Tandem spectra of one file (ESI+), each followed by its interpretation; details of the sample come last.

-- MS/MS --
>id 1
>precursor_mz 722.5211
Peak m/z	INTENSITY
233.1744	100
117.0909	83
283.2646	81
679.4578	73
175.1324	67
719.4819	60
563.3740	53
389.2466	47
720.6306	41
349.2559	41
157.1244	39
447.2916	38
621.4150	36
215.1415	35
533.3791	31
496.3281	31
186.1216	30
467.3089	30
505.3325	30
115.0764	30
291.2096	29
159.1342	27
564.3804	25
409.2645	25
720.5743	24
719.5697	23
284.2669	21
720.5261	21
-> By mass alone: 117.0909 C6H13O2+. No confident formula. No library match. Observed at 10.0 min.

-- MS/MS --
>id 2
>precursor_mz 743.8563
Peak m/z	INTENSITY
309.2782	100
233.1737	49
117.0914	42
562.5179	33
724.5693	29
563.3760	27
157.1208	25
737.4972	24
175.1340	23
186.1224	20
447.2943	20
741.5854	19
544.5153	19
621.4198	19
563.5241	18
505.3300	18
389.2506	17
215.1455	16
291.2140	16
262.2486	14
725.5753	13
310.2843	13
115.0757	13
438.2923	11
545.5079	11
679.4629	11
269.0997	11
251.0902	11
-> By mass alone: 117.0914 C6H13O2+, 115.0757 C6H11O2+. No confident formula. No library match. Observed at 11.0 min.

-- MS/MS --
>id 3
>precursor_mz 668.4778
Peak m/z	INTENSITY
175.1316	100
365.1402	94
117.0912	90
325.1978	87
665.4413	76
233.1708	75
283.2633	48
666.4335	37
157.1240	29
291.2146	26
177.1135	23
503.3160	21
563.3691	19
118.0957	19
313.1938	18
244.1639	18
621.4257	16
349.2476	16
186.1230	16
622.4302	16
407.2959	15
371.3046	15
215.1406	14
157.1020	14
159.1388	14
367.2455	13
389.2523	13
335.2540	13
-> By mass alone: 117.0912 C6H13O2+. No confident formula. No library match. Observed at 8.7 min.

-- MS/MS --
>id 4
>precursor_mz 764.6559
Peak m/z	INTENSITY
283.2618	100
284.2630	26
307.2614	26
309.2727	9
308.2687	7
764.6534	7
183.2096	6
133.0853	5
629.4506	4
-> Tentative composition C43H90NO9+. Observed at 11.0 min.
Fragment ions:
  183.2096 C13H27+
  283.2618 C18H35O2+
  307.2614 C20H35O2+
  764.6534 precursor
Possible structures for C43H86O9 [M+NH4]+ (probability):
  CCCCCCCCCCCCCCCC(=O)OCCOCCOCCOCCOCCOCCOCCOCCCCCCCCCCCCC (0.48)
  none of these (0.52)

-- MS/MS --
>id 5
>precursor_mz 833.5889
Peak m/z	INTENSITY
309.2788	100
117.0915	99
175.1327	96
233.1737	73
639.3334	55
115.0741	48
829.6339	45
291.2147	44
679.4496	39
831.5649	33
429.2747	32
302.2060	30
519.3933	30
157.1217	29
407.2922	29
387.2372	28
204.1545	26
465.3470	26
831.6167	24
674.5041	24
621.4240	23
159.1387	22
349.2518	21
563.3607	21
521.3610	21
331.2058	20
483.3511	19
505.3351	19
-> By mass alone: 117.0915 C6H13O2+. No confident formula. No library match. Observed at 10.2 min.

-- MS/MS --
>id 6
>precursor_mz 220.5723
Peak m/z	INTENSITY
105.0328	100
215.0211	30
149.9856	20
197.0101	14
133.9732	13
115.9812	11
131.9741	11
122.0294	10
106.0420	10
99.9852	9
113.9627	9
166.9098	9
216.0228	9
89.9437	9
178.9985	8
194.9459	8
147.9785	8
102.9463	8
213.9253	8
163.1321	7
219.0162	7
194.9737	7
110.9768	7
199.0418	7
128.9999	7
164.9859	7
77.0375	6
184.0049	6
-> No confident formula. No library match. Observed at 13.7 min.

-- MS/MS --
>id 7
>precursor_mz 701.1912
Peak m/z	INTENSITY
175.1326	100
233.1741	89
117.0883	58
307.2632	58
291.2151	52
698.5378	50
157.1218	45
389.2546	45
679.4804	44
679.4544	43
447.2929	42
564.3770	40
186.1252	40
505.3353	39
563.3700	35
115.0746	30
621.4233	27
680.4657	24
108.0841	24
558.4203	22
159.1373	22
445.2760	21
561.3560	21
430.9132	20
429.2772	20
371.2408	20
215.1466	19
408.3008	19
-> By mass alone: 157.1218 C9H17O2+. No confident formula. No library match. Observed at 13.1 min.

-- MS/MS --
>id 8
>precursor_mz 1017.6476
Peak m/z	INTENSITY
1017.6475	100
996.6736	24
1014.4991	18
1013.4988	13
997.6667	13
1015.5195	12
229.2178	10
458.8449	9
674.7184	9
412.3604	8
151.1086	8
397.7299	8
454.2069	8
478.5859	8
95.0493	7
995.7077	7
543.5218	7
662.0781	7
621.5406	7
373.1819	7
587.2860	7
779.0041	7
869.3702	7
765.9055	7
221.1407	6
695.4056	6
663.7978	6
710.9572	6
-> By mass alone: 95.0493 C6H7O+. No confident formula. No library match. Observed at 8.2 min.

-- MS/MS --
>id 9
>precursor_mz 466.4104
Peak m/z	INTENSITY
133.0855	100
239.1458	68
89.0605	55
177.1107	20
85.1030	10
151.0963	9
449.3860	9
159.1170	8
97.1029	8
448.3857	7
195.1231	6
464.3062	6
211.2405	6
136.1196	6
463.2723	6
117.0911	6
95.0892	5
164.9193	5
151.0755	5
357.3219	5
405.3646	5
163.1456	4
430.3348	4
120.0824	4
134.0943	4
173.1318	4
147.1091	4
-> By mass alone: 159.1170 C12H15+, 133.0855 C6H13O3+, 117.0911 C6H13O2+. No confident formula. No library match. Observed at 8.8 min.

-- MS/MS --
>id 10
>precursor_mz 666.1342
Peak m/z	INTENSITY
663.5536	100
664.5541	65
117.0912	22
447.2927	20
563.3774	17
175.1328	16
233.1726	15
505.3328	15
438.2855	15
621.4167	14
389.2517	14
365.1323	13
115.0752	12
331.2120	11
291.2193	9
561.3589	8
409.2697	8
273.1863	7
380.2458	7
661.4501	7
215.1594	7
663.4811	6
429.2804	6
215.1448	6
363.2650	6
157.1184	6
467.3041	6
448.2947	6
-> By mass alone: 117.0912 C6H13O2+, 115.0752 C6H11O2+. No confident formula. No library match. Observed at 11.9 min.

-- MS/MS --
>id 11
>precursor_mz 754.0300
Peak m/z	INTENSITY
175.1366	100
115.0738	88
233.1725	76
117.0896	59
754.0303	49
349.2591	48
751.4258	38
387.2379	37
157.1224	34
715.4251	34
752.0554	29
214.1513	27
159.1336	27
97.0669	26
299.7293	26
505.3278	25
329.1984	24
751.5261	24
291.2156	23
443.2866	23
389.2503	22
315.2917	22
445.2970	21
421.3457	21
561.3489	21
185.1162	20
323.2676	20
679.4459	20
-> By mass alone: 157.1224 C9H17O2+. No confident formula. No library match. Observed at 9.6 min.

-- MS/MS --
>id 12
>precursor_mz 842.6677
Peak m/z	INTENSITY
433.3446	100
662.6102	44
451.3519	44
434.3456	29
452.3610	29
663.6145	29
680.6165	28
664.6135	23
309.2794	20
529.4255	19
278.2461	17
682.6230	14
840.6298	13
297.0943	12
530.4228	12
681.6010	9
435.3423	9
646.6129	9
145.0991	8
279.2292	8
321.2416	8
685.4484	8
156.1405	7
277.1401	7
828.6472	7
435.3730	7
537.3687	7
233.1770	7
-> Tentative composition C48H92NO10+. Observed at 11.7 min.
Fragment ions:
  278.2461 C18H32NO+
  309.2794 C20H37O2+
  321.2416 C20H33O3+
  433.3446 C31H45O+
  646.6129 C42H80NO3+
  664.6135 C46H80O2+•
  680.6165 C42H82NO5+
  681.6010 C42H81O6+
  682.6230 C46H82O3+•

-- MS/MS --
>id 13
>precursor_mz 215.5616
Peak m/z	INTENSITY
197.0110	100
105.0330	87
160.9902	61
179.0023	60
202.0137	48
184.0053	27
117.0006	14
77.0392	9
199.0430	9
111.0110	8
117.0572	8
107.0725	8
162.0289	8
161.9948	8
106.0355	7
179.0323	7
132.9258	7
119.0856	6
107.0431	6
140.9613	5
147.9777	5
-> No confident formula. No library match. Observed at 6.4 min.

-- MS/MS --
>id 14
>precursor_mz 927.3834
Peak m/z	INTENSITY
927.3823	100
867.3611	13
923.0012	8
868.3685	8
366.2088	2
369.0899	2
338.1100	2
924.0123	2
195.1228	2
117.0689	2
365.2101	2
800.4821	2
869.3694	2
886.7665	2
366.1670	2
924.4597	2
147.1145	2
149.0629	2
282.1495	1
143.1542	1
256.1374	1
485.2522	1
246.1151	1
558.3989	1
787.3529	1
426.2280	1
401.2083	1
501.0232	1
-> Losses from the precursor: C2H4O2 to 867.3611. By mass alone: 143.1542 C8H19N2+, 117.0689 C9H9+. No confident formula. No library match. Observed at 6.0 min.

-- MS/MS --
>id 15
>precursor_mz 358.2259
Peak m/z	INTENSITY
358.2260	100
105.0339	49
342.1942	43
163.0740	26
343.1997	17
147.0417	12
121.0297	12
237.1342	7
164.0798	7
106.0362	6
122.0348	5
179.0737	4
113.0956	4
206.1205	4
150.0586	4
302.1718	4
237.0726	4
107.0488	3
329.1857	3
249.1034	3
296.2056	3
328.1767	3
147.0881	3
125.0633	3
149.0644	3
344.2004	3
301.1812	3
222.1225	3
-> Tentative composition C24H28N3+. A better scan would help confirm this. Observed at 6.0 min.

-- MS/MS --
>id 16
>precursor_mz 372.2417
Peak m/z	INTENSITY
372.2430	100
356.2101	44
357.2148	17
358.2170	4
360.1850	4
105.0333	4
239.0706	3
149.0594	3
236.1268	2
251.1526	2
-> Composition C25H30N3+; not identified further. A better scan would help confirm this. Observed at 6.2 min.
Fragment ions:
  251.1526 C17H19N2+
  356.2101 C24H26N3+ (CH4 lost)
  372.2430 precursor

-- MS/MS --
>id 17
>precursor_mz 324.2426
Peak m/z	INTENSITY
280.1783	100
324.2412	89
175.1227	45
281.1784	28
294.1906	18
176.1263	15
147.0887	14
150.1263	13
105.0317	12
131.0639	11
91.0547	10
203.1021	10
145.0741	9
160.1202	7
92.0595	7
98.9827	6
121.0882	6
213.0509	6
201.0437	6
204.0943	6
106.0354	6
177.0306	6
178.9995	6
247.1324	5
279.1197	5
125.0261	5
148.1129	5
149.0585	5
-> Tentative composition C21H30N3+. Observed at 5.8 min.

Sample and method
Source: Homo sapiens
Acquired on: maXis
Study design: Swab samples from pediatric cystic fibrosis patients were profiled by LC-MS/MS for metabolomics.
Sample: method: maXis LC-MS/MS; clinical group: pediatric cystic fibrosis
Project: Pediatric CF samples
Keywords: Cystic fibrosis, pediatric
Repository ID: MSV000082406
